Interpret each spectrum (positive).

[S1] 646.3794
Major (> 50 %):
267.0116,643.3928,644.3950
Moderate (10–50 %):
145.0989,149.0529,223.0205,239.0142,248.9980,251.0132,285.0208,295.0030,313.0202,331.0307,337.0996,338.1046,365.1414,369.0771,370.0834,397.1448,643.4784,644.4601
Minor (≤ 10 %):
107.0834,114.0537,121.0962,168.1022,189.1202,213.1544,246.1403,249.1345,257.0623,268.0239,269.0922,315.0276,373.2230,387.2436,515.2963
By mass alone: 168.1022 C9H14NO2+, 121.0962 C4H13N2O2+. Observed at 539 s.

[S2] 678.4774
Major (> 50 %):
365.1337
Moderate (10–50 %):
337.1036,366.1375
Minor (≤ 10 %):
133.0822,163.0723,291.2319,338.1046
Best ion formula, uncertain: C35H68NO11+. This spectrum alone may not be enough to confirm it. Observed at 438 s.

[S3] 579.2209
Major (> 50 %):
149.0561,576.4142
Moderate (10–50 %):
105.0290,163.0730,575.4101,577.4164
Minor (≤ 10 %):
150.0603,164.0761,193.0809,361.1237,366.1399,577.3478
Best ion formula, uncertain: C32H35O10+. Another ion of the same compound would help confirm this. Some main peaks are unassigned, so the spectrum may be mixed. Observed at 450 s.

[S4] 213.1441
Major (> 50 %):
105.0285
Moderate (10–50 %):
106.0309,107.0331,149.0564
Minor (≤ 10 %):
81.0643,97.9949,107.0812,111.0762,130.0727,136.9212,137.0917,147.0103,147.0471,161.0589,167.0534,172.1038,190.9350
By mass alone: 107.0812 C3H11N2O2+. Observed at 269 s.

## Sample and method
Organism: Homo sapiens
Instrument: maXis
Study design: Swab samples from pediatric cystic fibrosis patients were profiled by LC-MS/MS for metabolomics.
Clinical group: pediatric cystic fibrosis
Method: maXis LC-MS/MS
Study: Pediatric CF samples
Tags: Cystic fibrosis, pediatric
